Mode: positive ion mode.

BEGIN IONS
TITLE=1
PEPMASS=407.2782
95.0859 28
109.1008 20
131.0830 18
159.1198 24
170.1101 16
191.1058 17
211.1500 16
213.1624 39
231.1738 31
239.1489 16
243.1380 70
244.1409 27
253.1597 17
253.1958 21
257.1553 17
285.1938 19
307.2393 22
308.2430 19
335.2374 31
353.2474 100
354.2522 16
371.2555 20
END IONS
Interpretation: Tentatively 3-alpha-7-beta-12-keto, CC(CCC(=O)O)C1CCC2C3C(O)CC4CC(O)CCC4(C)C3CC(=O)C12C or a related isomer (C24H38O5, [M+H]+). Much of the strong signal is not assigned to this ion. Retention time: 4.5 min.

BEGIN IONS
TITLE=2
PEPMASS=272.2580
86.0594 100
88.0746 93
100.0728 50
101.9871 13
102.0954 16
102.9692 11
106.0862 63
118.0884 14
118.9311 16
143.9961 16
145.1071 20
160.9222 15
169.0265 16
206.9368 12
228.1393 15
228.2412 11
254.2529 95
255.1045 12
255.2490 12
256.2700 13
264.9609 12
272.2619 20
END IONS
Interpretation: Ion formula C16H34NO2+; adduct and structure open. Much of the strong signal is not assigned to this ion. Retention time: 4.5 min.

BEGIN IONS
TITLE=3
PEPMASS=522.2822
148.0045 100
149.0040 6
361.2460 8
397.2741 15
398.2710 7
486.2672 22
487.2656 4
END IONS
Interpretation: Tentative composition C29H41NNaO6+. Much of the strong signal is not assigned to this ion. Retention time: 4.7 min.

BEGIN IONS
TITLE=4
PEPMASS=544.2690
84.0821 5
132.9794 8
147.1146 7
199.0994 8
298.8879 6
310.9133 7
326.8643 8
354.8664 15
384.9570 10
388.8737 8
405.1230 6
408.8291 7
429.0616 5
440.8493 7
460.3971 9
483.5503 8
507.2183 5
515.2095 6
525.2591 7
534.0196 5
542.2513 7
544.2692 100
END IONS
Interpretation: Tentative composition C31H39NNaO6+. This scan alone may not settle the call. Retention time: 4.7 min.

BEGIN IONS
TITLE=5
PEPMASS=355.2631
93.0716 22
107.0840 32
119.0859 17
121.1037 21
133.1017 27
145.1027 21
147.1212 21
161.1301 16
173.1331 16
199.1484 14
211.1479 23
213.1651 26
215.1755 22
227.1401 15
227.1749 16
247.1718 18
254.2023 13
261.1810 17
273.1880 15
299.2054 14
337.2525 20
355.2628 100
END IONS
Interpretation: Ion formula C24H35O2+; adduct and structure open. Retention time: 4.8 min.

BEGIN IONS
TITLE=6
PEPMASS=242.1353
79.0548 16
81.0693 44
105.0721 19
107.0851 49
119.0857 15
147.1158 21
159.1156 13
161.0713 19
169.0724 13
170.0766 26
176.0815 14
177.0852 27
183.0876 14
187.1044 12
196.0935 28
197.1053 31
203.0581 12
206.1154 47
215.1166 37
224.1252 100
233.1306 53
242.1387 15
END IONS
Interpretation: Losses from the precursor: H2O to 224.1252, C2H6O to 196.0935. No confident formula. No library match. Retention time: 4.9 min.

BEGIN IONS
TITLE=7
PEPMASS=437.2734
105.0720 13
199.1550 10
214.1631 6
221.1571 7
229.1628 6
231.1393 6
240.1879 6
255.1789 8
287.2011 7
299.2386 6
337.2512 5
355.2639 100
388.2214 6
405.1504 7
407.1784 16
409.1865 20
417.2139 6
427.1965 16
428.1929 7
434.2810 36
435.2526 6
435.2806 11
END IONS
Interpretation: Tentative composition C25H41O4S+. This scan alone may not settle the call. Retention time: 4.9 min.

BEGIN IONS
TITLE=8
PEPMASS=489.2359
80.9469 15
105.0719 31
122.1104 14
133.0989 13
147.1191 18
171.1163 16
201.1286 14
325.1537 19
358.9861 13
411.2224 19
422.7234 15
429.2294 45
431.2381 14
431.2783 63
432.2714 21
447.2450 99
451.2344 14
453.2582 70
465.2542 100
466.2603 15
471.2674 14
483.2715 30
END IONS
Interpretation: Losses from the precursor: HCl to 453.2582. By mass alone: 171.1163 C13H15+. No confident formula. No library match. Retention time: 5.0 min.

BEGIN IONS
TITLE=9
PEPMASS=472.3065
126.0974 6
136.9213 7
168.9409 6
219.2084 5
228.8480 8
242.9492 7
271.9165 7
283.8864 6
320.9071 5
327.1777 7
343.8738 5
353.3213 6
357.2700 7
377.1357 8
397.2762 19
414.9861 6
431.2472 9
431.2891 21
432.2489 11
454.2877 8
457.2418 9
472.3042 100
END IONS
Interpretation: Tentative composition C26H43NNaO5+. This scan alone may not settle the call. Retention time: 5.1 min.

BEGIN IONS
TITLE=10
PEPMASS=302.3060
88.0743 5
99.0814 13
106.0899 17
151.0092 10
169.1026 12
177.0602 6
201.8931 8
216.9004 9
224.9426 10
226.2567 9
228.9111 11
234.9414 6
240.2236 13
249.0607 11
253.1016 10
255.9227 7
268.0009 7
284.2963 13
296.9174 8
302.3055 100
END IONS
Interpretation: Ion C18H40NO2+, likely [M+H]+ of C18H39NO2; structure open. Retention time: 5.1 min.

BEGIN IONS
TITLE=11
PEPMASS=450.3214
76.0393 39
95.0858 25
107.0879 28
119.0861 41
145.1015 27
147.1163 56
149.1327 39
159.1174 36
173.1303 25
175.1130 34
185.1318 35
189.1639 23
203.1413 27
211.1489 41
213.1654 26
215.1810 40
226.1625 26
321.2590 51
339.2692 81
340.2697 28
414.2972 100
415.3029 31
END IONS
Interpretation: Ion formula C26H44NO5+; adduct and structure open. Retention time: 5.1 min.

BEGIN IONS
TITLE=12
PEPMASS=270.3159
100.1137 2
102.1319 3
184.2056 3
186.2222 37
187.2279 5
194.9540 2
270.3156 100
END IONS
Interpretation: Ion formula C18H40N+; adduct and structure open. Class: Organonitrogen compounds. This scan alone may not settle the call. Estimated probability 0.96. Retention time: 5.4 min.
Fragment ions: 270.3156 = C18H40N+ (precursor); 186.2222 = C12H28N+ (C6H12 lost); 184.2056 = C12H26N+ (C6H14 lost)

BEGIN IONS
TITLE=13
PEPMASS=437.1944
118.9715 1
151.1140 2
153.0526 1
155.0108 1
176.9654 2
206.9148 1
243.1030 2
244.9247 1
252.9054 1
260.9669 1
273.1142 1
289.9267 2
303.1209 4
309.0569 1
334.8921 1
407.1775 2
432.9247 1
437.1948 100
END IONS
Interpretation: Tentative composition C24H30NaO6+. This scan alone may not settle the call. Retention time: 5.5 min.

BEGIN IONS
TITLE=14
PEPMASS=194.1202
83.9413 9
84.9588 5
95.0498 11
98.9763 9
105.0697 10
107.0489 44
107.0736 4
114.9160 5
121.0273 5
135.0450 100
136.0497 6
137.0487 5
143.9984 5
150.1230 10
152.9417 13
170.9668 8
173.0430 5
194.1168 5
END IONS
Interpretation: By mass alone: 95.0498 C6H7O+. No confident formula. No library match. Retention time: 5.6 min.

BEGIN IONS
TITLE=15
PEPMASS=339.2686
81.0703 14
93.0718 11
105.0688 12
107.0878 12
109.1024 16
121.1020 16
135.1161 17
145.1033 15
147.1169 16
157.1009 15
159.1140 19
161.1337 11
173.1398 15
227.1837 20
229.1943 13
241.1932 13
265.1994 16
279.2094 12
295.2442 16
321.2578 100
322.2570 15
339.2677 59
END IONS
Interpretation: Tentative composition C24H35O+. Estimated probability 0.90. Retention time: 5.9 min.
Fragment ions: 339.2677 = C24H35O+ (precursor); 321.2578 = C24H33+ (H2O lost); 279.2094 = C21H27+ (C3H8O lost); 229.1943 = C17H25+; 157.1009 = C12H13+; 147.1169 = C11H15+; 135.1161 = C10H15+; 121.1020 = C9H13+; 81.0703 = C6H9+
Candidates for C24H34O [M+H]+, with the chance of each: CC12CCC3C(CCC4CC(=C5C=CC=C5)CCC43C)C1CCC2O 0.10; C=C1CC2(CC)C(CCC23OCCC3=C)C2CCC3C=CCCC3C12 0.04; CC(=O)C1CCC2C3CCC4CC(=C5C=C5)CCC4(C)C3CCC12C 0.03; something else 0.83

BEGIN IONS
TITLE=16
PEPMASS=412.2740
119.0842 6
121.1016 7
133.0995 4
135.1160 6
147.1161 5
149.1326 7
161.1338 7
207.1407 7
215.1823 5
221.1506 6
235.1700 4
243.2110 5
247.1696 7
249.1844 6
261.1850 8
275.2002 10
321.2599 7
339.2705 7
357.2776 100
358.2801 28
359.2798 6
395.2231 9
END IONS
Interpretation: By mass alone: 149.1326 C11H17+, 135.1160 C10H15+, 121.1016 C9H13+. No confident formula. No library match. Retention time: 5.9 min.

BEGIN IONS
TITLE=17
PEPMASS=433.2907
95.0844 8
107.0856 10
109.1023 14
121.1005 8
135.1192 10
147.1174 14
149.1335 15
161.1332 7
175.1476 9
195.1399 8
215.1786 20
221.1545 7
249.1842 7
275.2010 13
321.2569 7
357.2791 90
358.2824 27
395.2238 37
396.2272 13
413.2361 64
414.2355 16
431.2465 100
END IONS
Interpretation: Tentative composition C24H42NaO5+. Another ion of the same compound would help confirm this. Much of the strong signal is not assigned to this ion. Retention time: 6.0 min.

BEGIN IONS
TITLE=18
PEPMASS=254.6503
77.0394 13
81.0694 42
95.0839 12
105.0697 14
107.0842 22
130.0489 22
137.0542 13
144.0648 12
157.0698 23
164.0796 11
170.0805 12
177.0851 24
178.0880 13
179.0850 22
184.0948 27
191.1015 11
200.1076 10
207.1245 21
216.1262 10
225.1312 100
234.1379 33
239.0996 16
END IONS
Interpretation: No confident formula. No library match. Retention time: 6.0 min.

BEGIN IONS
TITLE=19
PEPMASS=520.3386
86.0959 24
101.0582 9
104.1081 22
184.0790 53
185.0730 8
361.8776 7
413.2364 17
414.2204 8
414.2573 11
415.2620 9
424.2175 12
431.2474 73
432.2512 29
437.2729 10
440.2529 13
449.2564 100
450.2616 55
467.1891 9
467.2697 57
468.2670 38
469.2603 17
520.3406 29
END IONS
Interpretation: Ion formula C26H51NO7P+; adduct and structure open. This scan alone may not settle the call. Retention time: 6.0 min.

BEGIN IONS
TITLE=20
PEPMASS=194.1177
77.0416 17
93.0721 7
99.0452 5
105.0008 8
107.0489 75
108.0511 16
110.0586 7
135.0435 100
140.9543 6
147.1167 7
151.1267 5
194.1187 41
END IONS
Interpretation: Ion formula C11H16NO2+; adduct and structure open. This scan alone may not settle the call. Estimated probability 0.98. Retention time: 6.0 min.
Fragment ions: 194.1187 = C11H16NO2+ (precursor); 135.0435 = C8H7O2+ (C3H9N lost); 107.0489 = C7H7O+ (C4H9NO lost)

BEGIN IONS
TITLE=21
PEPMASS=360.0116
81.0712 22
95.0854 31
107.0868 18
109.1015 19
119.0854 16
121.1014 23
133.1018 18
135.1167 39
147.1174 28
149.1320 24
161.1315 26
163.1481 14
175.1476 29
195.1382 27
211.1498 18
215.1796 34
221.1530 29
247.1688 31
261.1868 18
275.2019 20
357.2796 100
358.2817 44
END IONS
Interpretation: By mass alone: 149.1320 C11H17+, 147.1174 C11H15+, 135.1167 C10H15+, 133.1018 C10H13+, 121.1014 C9H13+, 119.0854 C9H11+, 109.1015 C8H13+, 95.0854 C7H11+. No confident formula. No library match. Retention time: 6.0 min.

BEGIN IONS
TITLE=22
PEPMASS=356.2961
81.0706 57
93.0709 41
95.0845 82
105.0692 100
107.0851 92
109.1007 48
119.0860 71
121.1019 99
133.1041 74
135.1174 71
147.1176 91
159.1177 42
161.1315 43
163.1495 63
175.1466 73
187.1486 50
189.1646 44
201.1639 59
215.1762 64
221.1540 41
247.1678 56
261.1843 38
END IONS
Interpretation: Tentative composition C24H38NO+. This scan alone may not settle the call. Estimated probability 0.82. Retention time: 6.1 min.
Fragment ions: 201.1639 = C15H21+; 189.1646 = C14H21+; 187.1486 = C14H19+; 161.1315 = C12H17+; 159.1177 = C12H15+; 147.1176 = C11H15+; 135.1174 = C10H15+; 121.1019 = C9H13+; 119.0860 = C9H11+; 109.1007 = C8H13+; 107.0851 = C8H11+; 105.0692 = C8H9+; 81.0706 = C6H9+

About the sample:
Mass spectrometer: maXis
Strain: Bifidobacterium breve EX336960VC19
Extract: methanol
Method: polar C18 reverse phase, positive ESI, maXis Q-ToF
Medium: fecal culture medium with bile salts
Time: 72 h anaerobic incubation
Run type: medium control
Study: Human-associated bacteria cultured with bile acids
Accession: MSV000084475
